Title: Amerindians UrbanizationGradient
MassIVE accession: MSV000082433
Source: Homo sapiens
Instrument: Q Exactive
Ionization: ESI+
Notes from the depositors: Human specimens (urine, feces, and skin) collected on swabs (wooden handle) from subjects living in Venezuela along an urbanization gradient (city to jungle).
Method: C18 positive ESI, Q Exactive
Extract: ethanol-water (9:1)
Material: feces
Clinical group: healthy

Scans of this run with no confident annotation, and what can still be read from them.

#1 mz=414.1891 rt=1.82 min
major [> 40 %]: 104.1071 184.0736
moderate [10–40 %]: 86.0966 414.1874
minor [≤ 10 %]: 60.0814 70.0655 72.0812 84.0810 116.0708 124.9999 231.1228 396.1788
A weak lead: LPC 8:1;O2, C16H32NO9P, [M+H]+.
Fragment ions: m/z 70.0655 C4H8N+; m/z 84.0810 C5H10N+; m/z 86.0966 C5H12N+; m/z 104.1071 C5H14NO+; m/z 116.0708 C5H10NO2+; m/z 124.9999 C2H6O4P+; m/z 184.0736 C5H15NO4P+; m/z 396.1788 C16H31NO8P+ (H2O lost); m/z 414.1874 precursor

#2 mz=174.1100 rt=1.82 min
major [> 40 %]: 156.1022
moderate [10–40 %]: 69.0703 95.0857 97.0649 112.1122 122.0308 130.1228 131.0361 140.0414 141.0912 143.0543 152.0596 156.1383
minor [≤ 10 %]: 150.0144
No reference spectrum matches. No confident formula.

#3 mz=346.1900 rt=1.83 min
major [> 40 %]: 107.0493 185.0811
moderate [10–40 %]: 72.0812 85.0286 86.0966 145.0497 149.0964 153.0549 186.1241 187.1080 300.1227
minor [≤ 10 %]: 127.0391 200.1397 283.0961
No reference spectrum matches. No confident formula. Low-mass fragments fit 86.0966 C5H12N+, 85.0286 C4H5O2+, 72.0812 C4H10N+. Possible markers: 86.0966 (leucine or isoleucine immonium).

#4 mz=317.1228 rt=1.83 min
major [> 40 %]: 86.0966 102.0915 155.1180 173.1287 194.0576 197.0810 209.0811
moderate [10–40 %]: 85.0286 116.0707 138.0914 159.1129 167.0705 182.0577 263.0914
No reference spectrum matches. No confident formula. Precursor loses 3 H2O to 263.0914. Low-mass fragments fit 116.0707 C5H10NO2+, 86.0966 C5H12N+, 85.0286 C4H5O2+. Possible markers: 86.0966 (leucine or isoleucine immonium).

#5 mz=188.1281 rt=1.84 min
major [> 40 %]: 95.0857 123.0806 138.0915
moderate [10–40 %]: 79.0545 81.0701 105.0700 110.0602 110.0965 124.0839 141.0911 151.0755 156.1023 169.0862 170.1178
C9H18NO3+; most likely C9H17NO3 as [M+H]+. No structure assigned.
Fragment ions: m/z 79.0545 C6H7+; m/z 81.0701 C6H9+; m/z 95.0857 C7H11+ (C2H7NO3 lost); m/z 105.0700 C8H9+ (CH9NO3 lost); m/z 110.0602 C6H8NO+ (C3H10O2 lost); m/z 110.0965 C7H12N+ (C2H6O3 lost); m/z 123.0806 C8H11O+ (CH7NO2 lost); m/z 138.0915 C8H12NO+ (CH6O2 lost); m/z 141.0911 C8H13O2+ (CH5NO lost); m/z 156.1023 C8H14NO2+ (CH4O lost); m/z 170.1178 C9H16NO2+ (H2O lost)

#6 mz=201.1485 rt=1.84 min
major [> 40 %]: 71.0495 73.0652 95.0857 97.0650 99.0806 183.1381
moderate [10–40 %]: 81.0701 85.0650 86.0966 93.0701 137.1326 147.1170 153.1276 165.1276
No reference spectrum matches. No confident formula. Precursor loses H2O to 183.1381, 2 H2O to 165.1276, 3 H2O to 147.1170, CH2O2 + H2O to 137.1326. Low-mass fragments fit 137.1326 C10H17+, 95.0857 C7H11+, 81.0701 C6H9+.

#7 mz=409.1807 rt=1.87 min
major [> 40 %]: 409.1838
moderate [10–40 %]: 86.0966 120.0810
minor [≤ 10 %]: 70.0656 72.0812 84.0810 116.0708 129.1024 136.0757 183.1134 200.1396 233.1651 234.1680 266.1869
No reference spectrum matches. No confident formula. Low-mass fragments fit 120.0810 C8H10N+, 116.0708 C5H10NO2+, 86.0966 C5H12N+, 84.0810 C5H10N+, 72.0812 C4H10N+, 70.0656 C4H8N+. Possible markers: 120.0810 (phenylalanine immonium), 86.0966 (leucine or isoleucine immonium), 84.0810 (lysine or pipecolate immonium).

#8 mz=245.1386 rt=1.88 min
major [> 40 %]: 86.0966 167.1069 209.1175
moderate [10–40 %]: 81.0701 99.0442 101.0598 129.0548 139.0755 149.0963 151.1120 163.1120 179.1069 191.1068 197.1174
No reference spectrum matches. No confident formula. Precursor loses 2 H2O to 209.1175, 3 H2O to 191.1068. Low-mass fragments fit 86.0966 C5H12N+, 81.0701 C6H9+. Possible markers: 86.0966 (leucine or isoleucine immonium).

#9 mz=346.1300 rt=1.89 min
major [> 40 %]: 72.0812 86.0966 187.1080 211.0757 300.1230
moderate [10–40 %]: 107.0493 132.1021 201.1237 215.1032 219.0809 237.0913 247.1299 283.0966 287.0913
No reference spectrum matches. No confident formula. Low-mass fragments fit 86.0966 C5H12N+, 72.0812 C4H10N+. Possible markers: 86.0966 (leucine or isoleucine immonium).

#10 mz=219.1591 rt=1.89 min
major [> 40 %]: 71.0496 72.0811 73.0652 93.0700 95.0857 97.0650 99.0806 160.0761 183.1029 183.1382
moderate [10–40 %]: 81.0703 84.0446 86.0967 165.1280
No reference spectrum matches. No confident formula. Precursor loses 2 H2O to 183.1382, 3 H2O to 165.1280. Low-mass fragments fit 86.0967 C5H12N+, 72.0811 C4H10N+, 71.0496 C4H7O+. Possible markers: 86.0967 (leucine or isoleucine immonium).

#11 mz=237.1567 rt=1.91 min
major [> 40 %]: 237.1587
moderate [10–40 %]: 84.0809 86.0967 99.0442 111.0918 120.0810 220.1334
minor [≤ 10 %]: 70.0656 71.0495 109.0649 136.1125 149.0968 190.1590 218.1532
C11H22N2NaO2+; most likely C11H22N2O2 as [M+Na]+. No structure assigned. Another ion of the same compound would help confirm this.
Fragment ions: m/z 70.0656 C4H8N+; m/z 71.0495 C4H7O+; m/z 84.0809 C5H10N+; m/z 86.0967 C5H12N+; m/z 99.0442 C5H7O2+; m/z 109.0649 C7H9O+; m/z 111.0918 C6H11N2+; m/z 120.0810 C8H10N+; m/z 136.1125 C9H14N+; m/z 149.0968 C10H13O+ (CH9N2NaO lost); m/z 237.1587 precursor

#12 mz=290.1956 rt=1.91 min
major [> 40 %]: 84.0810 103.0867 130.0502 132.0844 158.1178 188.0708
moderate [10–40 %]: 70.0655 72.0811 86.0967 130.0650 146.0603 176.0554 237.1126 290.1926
Ion formula probably C14H28NO5+. This scan alone may not settle the call.
Fragment ions: m/z 70.0655 C4H8N+; m/z 72.0811 C4H10N+; m/z 84.0810 C5H10N+; m/z 86.0967 C5H12N+; m/z 130.0502 C5H8NO3+; m/z 130.0650 C9H8N+; m/z 146.0603 C9H8NO+; m/z 158.1178 C8H16NO2+; m/z 176.0554 C6H10NO5+

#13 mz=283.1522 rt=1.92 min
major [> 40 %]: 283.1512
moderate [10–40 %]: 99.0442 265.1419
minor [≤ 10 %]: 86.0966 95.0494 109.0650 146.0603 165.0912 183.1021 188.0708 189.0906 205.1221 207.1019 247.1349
Ion formula probably C13H24NaO5+. This scan alone may not settle the call.
Fragment ions: m/z 95.0494 C6H7O+; m/z 99.0442 C5H7O2+; m/z 109.0650 C7H9O+; m/z 165.0912 C10H13O2+; m/z 183.1021 C10H15O3+; m/z 205.1221 C13H17O2+ (H7NaO3 lost); m/z 265.1419 C13H22NaO4+ (H2O lost); m/z 283.1512 precursor

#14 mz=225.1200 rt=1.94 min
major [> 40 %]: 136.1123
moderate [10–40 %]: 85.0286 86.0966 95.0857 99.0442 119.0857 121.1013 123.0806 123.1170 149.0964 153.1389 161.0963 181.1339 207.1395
Ion formula probably C9H18N2NaO3+. Another ion of the same compound would help confirm this.
Fragment ions: m/z 85.0286 C4H5O2+; m/z 86.0966 C5H12N+; m/z 95.0857 C7H11+; m/z 99.0442 C5H7O2+; m/z 119.0857 C9H11+; m/z 123.0806 C8H11O+; m/z 123.1170 C9H15+; m/z 136.1123 C9H14N+ (H4NNaO3 lost)

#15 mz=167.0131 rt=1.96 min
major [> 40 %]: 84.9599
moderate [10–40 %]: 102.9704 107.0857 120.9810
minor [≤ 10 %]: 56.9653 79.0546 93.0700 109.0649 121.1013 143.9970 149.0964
Reads as calcium adduct ion (CaC5H7N2O2+).

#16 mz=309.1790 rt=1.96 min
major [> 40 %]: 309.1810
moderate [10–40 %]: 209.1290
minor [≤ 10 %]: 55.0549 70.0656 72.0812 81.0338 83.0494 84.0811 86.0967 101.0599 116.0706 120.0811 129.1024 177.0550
Ion formula probably C16H25N2O4+. This scan alone may not settle the call.
Possible structures for C16H24N2O4 [M+H]+ (probability): CC(=O)NC(C(=O)NC(CO)Cc1ccc(O)cc1)C(C)C (in silico) (12%); other (88%)
Fragment ions: m/z 55.0549 C4H7+; m/z 70.0656 C4H8N+; m/z 72.0812 C4H10N+; m/z 81.0338 C5H5O+; m/z 83.0494 C5H7O+; m/z 84.0811 C5H10N+; m/z 86.0967 C5H12N+; m/z 101.0599 C5H9O2+; m/z 116.0706 C5H10NO2+; m/z 120.0811 C8H10N+; m/z 129.1024 C6H13N2O+; m/z 177.0550 C10H9O3+; m/z 209.1290 C11H17N2O2+; m/z 309.1810 precursor

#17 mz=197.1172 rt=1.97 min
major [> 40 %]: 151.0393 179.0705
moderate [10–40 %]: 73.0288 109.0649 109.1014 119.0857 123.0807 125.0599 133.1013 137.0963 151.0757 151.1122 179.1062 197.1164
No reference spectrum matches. No confident formula. Precursor loses H2O to 179.1062, C2H6O to 151.0757, C2H4O2 to 137.0963, CH2O2 + H2O to 133.1013. Low-mass fragments fit 133.1013 C10H13+, 119.0857 C9H11+, 109.1014 C8H13+, 73.0288 C3H5O2+.

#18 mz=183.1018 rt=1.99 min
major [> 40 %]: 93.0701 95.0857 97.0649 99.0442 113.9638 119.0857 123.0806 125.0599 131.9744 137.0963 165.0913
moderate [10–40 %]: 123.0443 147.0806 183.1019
C10H15O3+; most likely C10H14O3 as [M+H]+. No structure assigned.
Fragment ions: m/z 93.0701 C7H9+ (C3H6O3 lost); m/z 95.0857 C7H11+ (C3H4O3 lost); m/z 97.0649 C6H9O+ (C4H6O2 lost); m/z 99.0442 C5H7O2+ (C5H8O lost); m/z 119.0857 C9H11+ (CH2O2 + H2O lost); m/z 123.0443 C7H7O2+ (C3H8O lost); m/z 123.0806 C8H11O+ (C2H4O2 lost); m/z 125.0599 C7H9O2+ (C3H6O lost); m/z 137.0963 C9H13O+ (CH2O2 lost); m/z 147.0806 C10H11O+ (2 H2O lost); m/z 165.0913 C10H13O2+ (H2O lost); m/z 183.1019 precursor

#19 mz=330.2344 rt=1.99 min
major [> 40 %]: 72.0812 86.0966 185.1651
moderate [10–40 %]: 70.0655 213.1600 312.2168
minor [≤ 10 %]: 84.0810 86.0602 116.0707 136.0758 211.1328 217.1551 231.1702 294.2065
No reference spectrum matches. No confident formula. Low-mass fragments fit 116.0707 C5H10NO2+, 86.0966 C5H12N+, 86.0602 C4H8NO+, 84.0810 C5H10N+, 72.0812 C4H10N+, 70.0655 C4H8N+. Possible markers: 86.0966 (leucine or isoleucine immonium), 70.0655 (proline immonium).

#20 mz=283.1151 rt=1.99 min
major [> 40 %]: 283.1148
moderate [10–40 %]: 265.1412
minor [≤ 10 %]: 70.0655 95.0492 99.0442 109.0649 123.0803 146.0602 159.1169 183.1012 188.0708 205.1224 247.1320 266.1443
Ion formula probably C12H20NaO6+. Another ion of the same compound would help confirm this.

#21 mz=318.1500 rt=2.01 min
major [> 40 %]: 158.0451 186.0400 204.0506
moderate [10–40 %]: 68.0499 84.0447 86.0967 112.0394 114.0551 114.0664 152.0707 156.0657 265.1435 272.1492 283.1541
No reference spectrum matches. No confident formula. Low-mass fragments fit 114.0551 C5H8NO2+, 112.0394 C5H6NO2+, 86.0967 C5H12N+, 84.0447 C4H6NO+, 68.0499 C4H6N+. Possible markers: 86.0967 (leucine or isoleucine immonium), 84.0447 (glutamate or glutamine fragment).

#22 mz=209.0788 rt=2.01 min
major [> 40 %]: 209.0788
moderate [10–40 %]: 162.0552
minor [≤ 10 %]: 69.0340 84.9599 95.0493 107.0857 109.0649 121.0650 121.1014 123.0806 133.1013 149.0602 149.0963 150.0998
C9H14NaO4+; most likely C9H14O4 as [M+Na]+. No structure assigned. Another ion of the same compound would help confirm this.
Fragment ions: m/z 69.0340 C4H5O+; m/z 95.0493 C6H7O+; m/z 107.0857 C8H11+; m/z 109.0649 C7H9O+; m/z 121.0650 C8H9O+ (CH5NaO3 lost); m/z 123.0806 C8H11O+ (CH3NaO3 lost); m/z 149.0602 C9H9O2+ (H5NaO2 lost); m/z 209.0788 precursor

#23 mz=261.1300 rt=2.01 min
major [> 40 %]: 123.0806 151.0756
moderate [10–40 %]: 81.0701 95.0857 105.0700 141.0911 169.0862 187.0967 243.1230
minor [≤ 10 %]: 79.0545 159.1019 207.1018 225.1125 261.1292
[M+Na]+ of C10H22O6; best candidate, uncertain: pentaethylene glycol, OCCOCCOCCOCCOCCO. Another ion of the same compound would help confirm this.
Fragment ions: m/z 79.0545 C6H7+; m/z 81.0701 C6H9+; m/z 95.0857 C7H11+; m/z 105.0700 C8H9+; m/z 123.0806 C8H11O+; m/z 141.0911 C8H13O2+; m/z 151.0756 C9H11O2+; m/z 159.1019 C8H15O3+; m/z 169.0862 C9H13O3+ (CH9NaO3 lost); m/z 187.0967 C9H15O4+ (CH7NaO2 lost); m/z 261.1292 precursor

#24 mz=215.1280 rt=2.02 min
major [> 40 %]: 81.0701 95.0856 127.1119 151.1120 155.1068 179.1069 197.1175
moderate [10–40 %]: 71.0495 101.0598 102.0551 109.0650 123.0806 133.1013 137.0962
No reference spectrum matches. No confident formula. Precursor loses H2O to 197.1175, 2 H2O to 179.1069, C2H4O2 to 155.1068, CH2O2 + H2O to 151.1120. Low-mass fragments fit 95.0856 C7H11+, 81.0701 C6H9+.

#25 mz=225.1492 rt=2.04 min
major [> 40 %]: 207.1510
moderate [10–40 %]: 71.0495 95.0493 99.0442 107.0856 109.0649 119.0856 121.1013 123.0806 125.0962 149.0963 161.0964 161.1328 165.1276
C13H21O3+; most likely C13H20O3 as [M+H]+. No structure assigned.
Fragment ions: m/z 71.0495 C4H7O+; m/z 95.0493 C6H7O+; m/z 99.0442 C5H7O2+; m/z 107.0856 C8H11+; m/z 109.0649 C7H9O+; m/z 119.0856 C9H11+; m/z 123.0806 C8H11O+; m/z 125.0962 C8H13O+; m/z 149.0963 C10H13O+ (C3H8O2 lost); m/z 161.0964 C11H13O+ (C2H8O2 lost); m/z 161.1328 C12H17+ (CH2O2 + H2O lost); m/z 165.1276 C11H17O+ (C2H4O2 lost)

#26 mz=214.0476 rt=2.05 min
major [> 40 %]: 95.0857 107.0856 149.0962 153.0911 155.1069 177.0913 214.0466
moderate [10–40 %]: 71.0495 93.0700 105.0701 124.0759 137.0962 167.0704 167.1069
Ion formula C10H9NNaO3+; adduct and structure open. Another ion of the same compound would help confirm this. Some main peaks are unassigned, so the spectrum may be mixed.

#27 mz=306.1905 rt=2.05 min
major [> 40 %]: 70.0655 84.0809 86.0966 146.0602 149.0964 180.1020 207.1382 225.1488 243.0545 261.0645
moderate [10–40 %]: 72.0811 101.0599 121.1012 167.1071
Ion formula probably C14H28NO6+. Another ion of the same compound would help confirm this.
Fragment ions: m/z 70.0655 C4H8N+; m/z 72.0811 C4H10N+; m/z 84.0809 C5H10N+; m/z 86.0966 C5H12N+; m/z 101.0599 C5H9O2+; m/z 146.0602 C9H8NO+; m/z 149.0964 C10H13O+; m/z 167.1071 C10H15O2+; m/z 207.1382 C13H19O2+ (CH9NO4 lost); m/z 225.1488 C13H21O3+ (CH7NO3 lost)

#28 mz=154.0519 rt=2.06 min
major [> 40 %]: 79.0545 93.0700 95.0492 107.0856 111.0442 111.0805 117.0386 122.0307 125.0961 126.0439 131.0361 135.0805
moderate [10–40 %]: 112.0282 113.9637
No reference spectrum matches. No confident formula. Low-mass fragments fit 79.0545 C6H7+.

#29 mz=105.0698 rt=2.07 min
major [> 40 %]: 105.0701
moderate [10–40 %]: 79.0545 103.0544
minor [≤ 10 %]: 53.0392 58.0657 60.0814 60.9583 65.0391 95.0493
Ion formula C8H9+; adduct and structure open.
